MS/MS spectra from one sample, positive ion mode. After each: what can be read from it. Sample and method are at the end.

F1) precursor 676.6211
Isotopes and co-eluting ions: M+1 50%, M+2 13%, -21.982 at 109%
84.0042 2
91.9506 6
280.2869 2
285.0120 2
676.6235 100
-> Composition C41H83NNaO4+; not identified further. This ion alone may not settle the call. Elutes at 16.7 min. Energy setting: 27.5.

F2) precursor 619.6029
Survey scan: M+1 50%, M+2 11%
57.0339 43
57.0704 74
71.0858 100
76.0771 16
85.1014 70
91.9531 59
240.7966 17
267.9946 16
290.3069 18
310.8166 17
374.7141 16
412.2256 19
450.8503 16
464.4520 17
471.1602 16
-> Fragments with one fitting formula: 85.1014 C6H13+, 71.0858 C5H11+, 57.0704 C4H9+, 57.0339 C3H5O+. Elutes at 16.5 min. Energy setting: 27.5.

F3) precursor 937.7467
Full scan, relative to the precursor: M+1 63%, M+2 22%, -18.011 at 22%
81.0703 2 C6H9+
91.9526 7
203.1583 2
205.1921 2
337.2357 29 C18H34NaO4+
337.2714 2 C19H38NaO3+
339.2515 2 C18H36NaO4+
655.4913 15
657.5106 18
937.7504 100 C57H102NaO8+ (precursor)
-> Tentative composition C57H102NaO8+. Elutes at 16.6 min. Energy setting: 27.5.

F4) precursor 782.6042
57.0342 5 C3H5O+
57.0705 8 C4H9+
71.0860 9 C5H11+
85.1017 9 C6H13+
86.0968 4 C5H12N+
91.9507 21
92.0591 4
120.9669 9
135.0046 4
164.0094 15 C2H8NNaO4P+
184.0738 100
426.9514 5
452.3111 4
619.5982 8
739.5591 8 C41H81NaO7P+ (loss of C2H5N)
-> Tentative composition C43H86NNaO7P+. The spectrum may be mixed. Elutes at 16.5 min. Energy setting: 27.5.

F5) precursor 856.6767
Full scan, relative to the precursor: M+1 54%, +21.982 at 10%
86.0968 3
91.9530 3
184.0739 100 C5H15NO4P+
185.0773 2
-> Tentative composition C49H95NO8P+. Elutes at 16.6 min. Energy setting: 27.5.

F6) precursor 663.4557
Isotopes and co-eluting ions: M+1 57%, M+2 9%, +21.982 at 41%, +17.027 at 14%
91.9504 39
439.2038 25 C26H32O4P+
446.2025 14
495.2667 100 C30H40O4P+
505.6636 12
551.3287 43 C34H48O4P+
-> [M+H]+ of C42H63O4P, probably Tris(2,4-di-tert-butylphenyl)phosphate, CC(C)(C)c1ccc(OP(=O)(Oc2ccc(C(C)(C)C)cc2C(C)(C)C)Oc2ccc(C(C)(C)C)cc2C(C)(C)C)c(C(C)(C)C)c1. Elutes at 16.4 min. Energy setting: 27.5.
Candidates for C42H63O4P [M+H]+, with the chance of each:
- 0.76 Tris(2,4-di-tert-butylphenyl)phosphate, CC(C)(C)c1ccc(OP(=O)(Oc2ccc(C(C)(C)C)cc2C(C)(C)C)Oc2ccc(C(C)(C)C)cc2C(C)(C)C)c(C(C)(C)C)c1
- 0.04 tris(3,5-ditert-butylphenyl) phosphate, CC(C)(C)c1cc(OP(=O)(Oc2cc(C(C)(C)C)cc(C(C)(C)C)c2)Oc2cc(C(C)(C)C)cc(C(C)(C)C)c2)cc(C(C)(C)C)c1
- 0.20 not listed

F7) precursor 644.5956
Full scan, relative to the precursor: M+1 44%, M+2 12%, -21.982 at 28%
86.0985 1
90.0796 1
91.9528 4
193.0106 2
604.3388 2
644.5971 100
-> Tentative composition C40H79NNaO3+. This ion alone may not settle the call. Elutes at 16.6 min. Energy setting: 27.5.

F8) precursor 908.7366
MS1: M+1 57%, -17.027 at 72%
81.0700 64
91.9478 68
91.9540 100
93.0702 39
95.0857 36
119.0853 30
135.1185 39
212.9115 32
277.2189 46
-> Tentative composition C57H98NO7+. This ion alone may not settle the call. Much of the strong signal is not assigned to this ion. Elutes at 16.4 min. Energy setting: 27.5.

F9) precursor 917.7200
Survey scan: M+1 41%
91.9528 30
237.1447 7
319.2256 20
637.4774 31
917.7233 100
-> Tentative composition C57H98NaO7+. This scan alone may not settle the call. Elutes at 16.6 min. Energy setting: 27.5.

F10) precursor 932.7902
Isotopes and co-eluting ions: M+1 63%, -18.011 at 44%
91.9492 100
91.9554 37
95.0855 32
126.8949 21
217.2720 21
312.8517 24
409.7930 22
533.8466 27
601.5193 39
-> Composition C57H106NO8+; not identified further. This ion alone may not settle the call. Much of the strong signal is not assigned to this ion. Elutes at 16.7 min. Energy setting: 27.5.

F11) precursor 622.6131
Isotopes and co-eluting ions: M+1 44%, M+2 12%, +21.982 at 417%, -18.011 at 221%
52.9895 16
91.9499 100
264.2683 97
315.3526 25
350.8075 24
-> Tentative composition C40H80NO3+. Much of the strong signal is not assigned to this ion. Elutes at 16.7 min. Energy setting: 27.5.

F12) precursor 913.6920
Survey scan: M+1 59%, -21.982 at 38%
81.0702 7 C6H9+
91.9530 31
267.9368 8
317.2103 48
324.2923 7
484.7831 9
633.4480 21 C39H62NaO5+
635.4634 23 C39H64NaO5+
913.6951 100 C57H94NaO7+ (precursor)
-> Tentative composition C57H94NaO7+. Elutes at 16.4 min. Energy setting: 27.5.

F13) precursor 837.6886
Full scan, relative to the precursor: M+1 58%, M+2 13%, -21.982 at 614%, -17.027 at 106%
71.0860 5 C5H11+
85.1017 5 C6H13+
86.0967 31 C5H12N+
91.9495 16
111.1170 5 C8H15+
146.9826 22 C2H5NaO4P+
151.0087 4
185.9437 4
192.1360 4 C10H19NNaO+
346.7177 7
472.9739 5
542.0309 4
654.5103 7
654.6174 100
778.6088 34 C44H86NNaO6P+ (loss of C3H9N)
-> Likely the lipid SM 42:1;O2 (C47H95N2O6P, [M+Na]+). Elutes at 16.4 min. Energy setting: 27.5.

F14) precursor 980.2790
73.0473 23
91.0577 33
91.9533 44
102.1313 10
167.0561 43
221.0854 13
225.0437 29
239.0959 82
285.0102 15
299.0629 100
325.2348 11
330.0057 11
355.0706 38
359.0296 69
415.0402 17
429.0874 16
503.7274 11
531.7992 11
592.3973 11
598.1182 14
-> Likely siloxane background ion. Elutes at 16.5 min. Energy setting: 27.5.

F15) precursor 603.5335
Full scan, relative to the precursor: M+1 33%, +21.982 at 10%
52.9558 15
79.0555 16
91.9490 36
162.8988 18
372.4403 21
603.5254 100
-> Likely inorganic or metal-containing ion. Elutes at 16.4 min. Energy setting: 27.5.

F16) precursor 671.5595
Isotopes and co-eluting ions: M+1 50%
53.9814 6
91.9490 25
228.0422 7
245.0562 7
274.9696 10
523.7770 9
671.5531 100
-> Likely inorganic or metal-containing ion. Elutes at 16.3 min. Energy setting: 27.5.

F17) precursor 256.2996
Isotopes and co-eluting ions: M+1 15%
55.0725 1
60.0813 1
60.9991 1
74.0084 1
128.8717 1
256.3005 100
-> Composition C17H38N+; not identified further. Elutes at 16.6 min. Energy setting: 27.5.

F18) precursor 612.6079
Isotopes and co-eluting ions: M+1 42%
91.9518 9
115.4094 2
264.2694 100 C18H34N+
455.8773 2
473.6288 2
-> Tentative composition C42H78NO+. Elutes at 16.6 min. Energy setting: 27.5.

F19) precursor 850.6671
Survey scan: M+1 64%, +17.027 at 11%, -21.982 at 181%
86.0969 4
91.9533 4
167.9804 3
184.0740 100 C5H15NO4P+
-> Likely the lipid PC O-42:5 (C50H92NO7P, [M+H]+). Elutes at 16.5 min. Energy setting: 27.5.

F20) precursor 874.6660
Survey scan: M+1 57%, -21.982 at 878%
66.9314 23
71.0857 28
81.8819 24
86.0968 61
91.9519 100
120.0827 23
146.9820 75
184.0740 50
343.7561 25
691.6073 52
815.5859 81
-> Tentative composition C50H94NNaO7P+. This scan alone may not settle the call. Elutes at 16.6 min. Energy setting: 27.5.

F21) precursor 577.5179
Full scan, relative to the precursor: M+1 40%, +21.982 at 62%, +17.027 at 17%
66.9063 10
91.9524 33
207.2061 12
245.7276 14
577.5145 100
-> Likely inorganic or metal-containing ion. Elutes at 16.4 min. Energy setting: 27.5.

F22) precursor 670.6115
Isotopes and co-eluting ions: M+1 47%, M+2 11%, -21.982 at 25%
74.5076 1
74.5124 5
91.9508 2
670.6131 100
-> Composition C42H81NNaO3+; not identified further. This ion alone may not settle the call. Elutes at 16.5 min. Energy setting: 27.5.

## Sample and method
Sample origin: Mus musculus
Mass spectrometer: Thermo Q Exactive Orbitrap
Study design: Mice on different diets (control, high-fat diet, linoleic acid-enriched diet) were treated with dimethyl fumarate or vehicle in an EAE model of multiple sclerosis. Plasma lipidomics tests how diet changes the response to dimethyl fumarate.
Medium: control diet
Material: blood plasma
Treatment: dimethyl fumarate
Run details: chromatography: Reversed phase; Thermo Acclaim C30 (150 x 2.1mm,3um); diet: ctrl
Data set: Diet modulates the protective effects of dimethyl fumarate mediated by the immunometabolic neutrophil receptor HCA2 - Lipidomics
